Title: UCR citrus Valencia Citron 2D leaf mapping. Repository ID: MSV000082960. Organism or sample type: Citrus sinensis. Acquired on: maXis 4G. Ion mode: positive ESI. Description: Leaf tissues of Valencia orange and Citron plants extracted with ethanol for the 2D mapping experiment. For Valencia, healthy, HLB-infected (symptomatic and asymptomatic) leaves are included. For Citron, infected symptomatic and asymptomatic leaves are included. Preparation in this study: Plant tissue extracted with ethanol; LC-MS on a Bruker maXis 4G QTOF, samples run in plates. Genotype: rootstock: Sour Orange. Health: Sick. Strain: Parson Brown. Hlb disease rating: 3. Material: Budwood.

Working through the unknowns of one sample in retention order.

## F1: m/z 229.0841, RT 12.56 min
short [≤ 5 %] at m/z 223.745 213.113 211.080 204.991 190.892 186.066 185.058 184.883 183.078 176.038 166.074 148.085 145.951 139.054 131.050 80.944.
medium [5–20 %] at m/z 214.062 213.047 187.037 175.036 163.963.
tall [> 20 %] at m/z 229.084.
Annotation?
Ion formula C14H13O3+; adduct and structure open. A better scan would help confirm this.

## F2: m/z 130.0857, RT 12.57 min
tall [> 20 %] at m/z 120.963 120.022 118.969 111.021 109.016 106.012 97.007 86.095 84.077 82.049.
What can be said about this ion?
Ion formula probably C6H12NO2+. Some main peaks are unassigned, so the spectrum may be mixed.

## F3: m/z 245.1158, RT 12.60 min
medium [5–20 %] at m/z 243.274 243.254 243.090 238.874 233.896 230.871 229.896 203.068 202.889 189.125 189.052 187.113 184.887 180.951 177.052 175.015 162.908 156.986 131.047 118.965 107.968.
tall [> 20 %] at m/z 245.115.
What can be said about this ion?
Ion formula probably C15H17O3+. A better scan would help confirm this.

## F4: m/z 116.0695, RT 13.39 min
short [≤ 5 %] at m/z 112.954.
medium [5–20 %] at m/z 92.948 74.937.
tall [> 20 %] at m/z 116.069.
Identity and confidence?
Ion formula probably C5H10NO2+. A better scan would help confirm this.

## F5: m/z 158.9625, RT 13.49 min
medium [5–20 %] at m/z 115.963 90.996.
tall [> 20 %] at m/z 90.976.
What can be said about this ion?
Reads as salt cluster ion (C2H2O4Na3+). A better scan would help confirm this. (p = 0.93)

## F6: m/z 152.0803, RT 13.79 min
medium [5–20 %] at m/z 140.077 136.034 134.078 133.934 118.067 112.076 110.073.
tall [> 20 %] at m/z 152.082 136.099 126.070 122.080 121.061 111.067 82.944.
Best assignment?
Ion formula probably C7H10N3O+. A better scan would help confirm this.

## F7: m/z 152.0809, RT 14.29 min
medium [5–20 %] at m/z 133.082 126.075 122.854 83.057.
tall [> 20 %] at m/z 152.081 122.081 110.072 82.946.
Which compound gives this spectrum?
Ion formula probably C7H10N3O+. A better scan would help confirm this.

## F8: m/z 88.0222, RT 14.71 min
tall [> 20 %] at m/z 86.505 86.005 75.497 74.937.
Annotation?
Ion formula probably C3H6NS+. A better scan would help confirm this.

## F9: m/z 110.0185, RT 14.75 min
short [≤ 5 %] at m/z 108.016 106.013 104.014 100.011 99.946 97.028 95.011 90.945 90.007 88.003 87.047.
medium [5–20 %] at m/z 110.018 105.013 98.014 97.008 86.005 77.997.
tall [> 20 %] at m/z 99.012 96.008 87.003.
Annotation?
Reads as magnesium adduct ion (MgC2H7O2Na+). (p = 0.81)

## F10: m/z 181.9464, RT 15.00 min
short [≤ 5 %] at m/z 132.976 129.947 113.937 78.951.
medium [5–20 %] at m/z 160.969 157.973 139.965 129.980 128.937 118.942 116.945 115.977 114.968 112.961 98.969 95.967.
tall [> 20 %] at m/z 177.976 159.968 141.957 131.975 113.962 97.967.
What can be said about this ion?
Reads as inorganic or metal-containing ion. (p = 0.80)

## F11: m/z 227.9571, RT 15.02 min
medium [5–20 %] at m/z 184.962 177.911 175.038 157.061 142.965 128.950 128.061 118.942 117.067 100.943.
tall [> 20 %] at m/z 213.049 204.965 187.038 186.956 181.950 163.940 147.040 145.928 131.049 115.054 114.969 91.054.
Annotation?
Precursor loses CH2O2 to 181.950, CH2O2 + H2O to 163.940. No formula scored well. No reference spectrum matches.
